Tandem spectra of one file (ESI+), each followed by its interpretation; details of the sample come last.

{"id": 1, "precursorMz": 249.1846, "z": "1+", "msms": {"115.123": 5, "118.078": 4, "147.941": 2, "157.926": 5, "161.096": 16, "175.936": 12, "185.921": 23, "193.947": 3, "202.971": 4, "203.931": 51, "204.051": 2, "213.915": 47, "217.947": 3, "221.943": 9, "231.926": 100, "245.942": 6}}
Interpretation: The ion is C16H25O2+. This scan alone may not settle the call. Some main peaks are unassigned, so the spectrum may be mixed. Observed at 1.0 min.

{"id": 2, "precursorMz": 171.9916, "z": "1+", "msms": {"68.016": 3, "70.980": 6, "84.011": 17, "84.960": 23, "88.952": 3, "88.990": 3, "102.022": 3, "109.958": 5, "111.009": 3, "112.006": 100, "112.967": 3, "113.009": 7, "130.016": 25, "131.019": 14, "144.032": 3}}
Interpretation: Reads as metal adduct ion. Observed at 1.0 min.

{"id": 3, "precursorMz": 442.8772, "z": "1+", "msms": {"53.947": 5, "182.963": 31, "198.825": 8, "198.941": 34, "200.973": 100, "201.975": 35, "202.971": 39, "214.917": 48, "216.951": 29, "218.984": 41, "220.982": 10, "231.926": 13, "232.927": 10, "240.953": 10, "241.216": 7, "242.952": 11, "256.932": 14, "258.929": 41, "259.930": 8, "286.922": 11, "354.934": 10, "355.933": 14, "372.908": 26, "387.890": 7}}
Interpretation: Reads as inorganic or metal-containing ion. Observed at 1.0 min.

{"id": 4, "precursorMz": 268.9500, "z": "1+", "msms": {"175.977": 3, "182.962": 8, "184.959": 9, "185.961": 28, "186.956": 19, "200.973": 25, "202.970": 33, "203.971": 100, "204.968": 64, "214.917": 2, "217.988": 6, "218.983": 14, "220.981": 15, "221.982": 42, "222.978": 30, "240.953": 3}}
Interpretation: Reads as inorganic or metal-containing ion. Observed at 1.0 min.

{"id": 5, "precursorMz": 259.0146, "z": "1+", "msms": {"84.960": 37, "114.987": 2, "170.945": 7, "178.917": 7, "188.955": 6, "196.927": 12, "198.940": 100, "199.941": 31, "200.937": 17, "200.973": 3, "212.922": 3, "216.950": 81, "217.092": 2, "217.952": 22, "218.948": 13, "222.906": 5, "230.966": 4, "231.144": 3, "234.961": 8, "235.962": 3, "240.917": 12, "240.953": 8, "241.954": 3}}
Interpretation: Reads as inorganic or metal-containing ion. Observed at 1.1 min.

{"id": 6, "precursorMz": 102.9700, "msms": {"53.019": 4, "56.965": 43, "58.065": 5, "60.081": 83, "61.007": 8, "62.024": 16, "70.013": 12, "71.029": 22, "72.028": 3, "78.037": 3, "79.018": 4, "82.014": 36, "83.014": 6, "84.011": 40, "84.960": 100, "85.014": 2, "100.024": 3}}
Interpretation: Neutral losses: H2O to 84.960, CH2O2 to 56.965. Formula: undetermined. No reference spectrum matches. Observed at 1.1 min.

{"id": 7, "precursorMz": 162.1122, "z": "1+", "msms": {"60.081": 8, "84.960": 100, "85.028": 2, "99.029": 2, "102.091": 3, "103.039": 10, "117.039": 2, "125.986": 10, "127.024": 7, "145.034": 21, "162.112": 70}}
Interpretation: The ion is C7H16NO3+. Some main peaks are unassigned, so the spectrum may be mixed. Observed at 1.1 min.

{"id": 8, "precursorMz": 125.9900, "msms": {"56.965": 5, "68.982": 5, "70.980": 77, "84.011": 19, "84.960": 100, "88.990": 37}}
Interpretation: Reads as inorganic or metal-containing ion. Observed at 1.2 min.

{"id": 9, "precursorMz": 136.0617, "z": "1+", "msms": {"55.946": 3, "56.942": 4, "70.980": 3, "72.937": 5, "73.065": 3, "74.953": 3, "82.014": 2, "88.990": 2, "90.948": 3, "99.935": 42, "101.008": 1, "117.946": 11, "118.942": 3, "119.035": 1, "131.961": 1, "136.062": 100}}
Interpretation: The ion is C5H6N5+. Observed at 1.2 min.

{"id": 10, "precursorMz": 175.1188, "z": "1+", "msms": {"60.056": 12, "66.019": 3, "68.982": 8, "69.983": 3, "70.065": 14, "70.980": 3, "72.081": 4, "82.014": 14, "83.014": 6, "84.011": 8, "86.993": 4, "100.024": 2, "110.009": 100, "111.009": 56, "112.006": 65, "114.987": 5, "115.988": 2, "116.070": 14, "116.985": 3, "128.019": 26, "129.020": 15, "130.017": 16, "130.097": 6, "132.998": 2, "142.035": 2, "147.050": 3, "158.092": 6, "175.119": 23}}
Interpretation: The ion is C6H15N4O2+. This scan alone may not settle the call. Some main peaks are unassigned, so the spectrum may be mixed. Observed at 1.2 min.

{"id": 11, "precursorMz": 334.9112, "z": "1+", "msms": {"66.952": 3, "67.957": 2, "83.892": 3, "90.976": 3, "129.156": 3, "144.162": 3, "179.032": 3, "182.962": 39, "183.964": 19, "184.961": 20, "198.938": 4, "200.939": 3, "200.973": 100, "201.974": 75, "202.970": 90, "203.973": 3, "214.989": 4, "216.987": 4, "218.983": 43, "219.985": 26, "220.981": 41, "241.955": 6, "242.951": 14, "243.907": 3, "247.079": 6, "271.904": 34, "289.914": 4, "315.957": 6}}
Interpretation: Reads as inorganic or metal-containing ion. Observed at 1.2 min.

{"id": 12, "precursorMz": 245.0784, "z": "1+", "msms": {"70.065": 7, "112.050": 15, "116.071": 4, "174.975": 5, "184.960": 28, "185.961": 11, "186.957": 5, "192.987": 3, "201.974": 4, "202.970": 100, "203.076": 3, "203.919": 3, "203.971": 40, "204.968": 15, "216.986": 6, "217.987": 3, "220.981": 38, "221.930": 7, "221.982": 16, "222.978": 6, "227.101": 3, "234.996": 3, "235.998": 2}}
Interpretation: The ion is C12H14NaO4+. Another ion of the same compound would help confirm this. Some main peaks are unassigned, so the spectrum may be mixed. Observed at 1.2 min.

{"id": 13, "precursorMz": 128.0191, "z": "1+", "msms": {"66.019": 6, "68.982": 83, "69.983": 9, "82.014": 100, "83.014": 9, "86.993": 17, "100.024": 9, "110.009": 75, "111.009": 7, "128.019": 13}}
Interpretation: Reads as magnesium adduct ion (MgC3H6NO3+). Observed at 1.2 min.

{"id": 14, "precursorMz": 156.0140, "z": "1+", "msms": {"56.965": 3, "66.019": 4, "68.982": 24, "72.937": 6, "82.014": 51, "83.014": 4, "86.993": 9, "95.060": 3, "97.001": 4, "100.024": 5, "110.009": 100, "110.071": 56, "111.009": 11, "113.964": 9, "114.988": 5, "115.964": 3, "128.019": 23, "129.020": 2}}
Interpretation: Neutral losses: CO to 128.019, CH2O2 to 110.009, C2H2O3 to 82.014. Formula: undetermined. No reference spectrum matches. Observed at 1.2 min.

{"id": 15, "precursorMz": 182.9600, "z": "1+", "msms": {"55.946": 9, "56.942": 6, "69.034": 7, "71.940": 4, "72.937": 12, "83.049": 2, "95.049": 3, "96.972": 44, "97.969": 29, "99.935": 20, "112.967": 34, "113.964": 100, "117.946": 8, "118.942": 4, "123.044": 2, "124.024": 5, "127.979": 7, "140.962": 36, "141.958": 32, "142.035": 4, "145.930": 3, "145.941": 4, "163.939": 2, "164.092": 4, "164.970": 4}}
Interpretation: Reads as inorganic or metal-containing ion. Observed at 1.2 min.

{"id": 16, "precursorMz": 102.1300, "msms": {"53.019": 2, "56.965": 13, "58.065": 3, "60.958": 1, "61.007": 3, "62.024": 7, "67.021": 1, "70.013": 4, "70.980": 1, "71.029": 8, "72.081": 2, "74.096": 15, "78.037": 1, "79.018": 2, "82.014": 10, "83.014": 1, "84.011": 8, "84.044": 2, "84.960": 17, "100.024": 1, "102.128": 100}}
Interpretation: Likely formula C6H15N ([M+H]+, ion C6H16N+). Observed at 1.2 min.

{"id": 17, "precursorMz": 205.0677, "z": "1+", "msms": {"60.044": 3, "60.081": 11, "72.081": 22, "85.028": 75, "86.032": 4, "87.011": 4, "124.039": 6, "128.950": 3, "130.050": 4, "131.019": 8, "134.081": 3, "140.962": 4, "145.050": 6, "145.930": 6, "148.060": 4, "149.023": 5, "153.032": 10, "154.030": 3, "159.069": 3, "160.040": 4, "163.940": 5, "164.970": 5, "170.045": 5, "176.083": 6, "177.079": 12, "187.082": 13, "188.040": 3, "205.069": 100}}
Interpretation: Ion formula probably C6H14NaO6+. This scan alone may not settle the call. Observed at 1.2 min.

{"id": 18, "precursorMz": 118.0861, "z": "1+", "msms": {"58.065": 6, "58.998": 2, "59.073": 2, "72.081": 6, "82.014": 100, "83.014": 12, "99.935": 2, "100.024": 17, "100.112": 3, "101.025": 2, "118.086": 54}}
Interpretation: The ion is C5H12NO2+. Some main peaks are unassigned, so the spectrum may be mixed. Observed at 1.2 min.

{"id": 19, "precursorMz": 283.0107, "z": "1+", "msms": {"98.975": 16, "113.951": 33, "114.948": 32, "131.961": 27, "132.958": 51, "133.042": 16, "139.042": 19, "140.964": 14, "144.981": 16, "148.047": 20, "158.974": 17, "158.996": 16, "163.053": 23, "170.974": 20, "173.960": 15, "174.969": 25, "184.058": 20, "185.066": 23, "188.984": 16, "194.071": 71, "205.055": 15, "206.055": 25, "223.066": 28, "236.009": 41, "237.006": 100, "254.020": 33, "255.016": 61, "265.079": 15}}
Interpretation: Reads as inorganic or metal-containing ion. This scan alone may not settle the call. Observed at 1.3 min.

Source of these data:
The study covers: Bacteria, Fungi
Mass spectrometer: Q Exactive Plus
Study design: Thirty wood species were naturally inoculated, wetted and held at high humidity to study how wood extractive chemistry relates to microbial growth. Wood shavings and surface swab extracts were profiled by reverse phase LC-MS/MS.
Method: reverse phase LC-MS/MS, Q Exactive Plus
Extract: ethanol swab extract
Material: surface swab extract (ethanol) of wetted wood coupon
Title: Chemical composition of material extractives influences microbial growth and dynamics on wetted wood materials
Tags: metabolomics, built environment, wood
MassIVE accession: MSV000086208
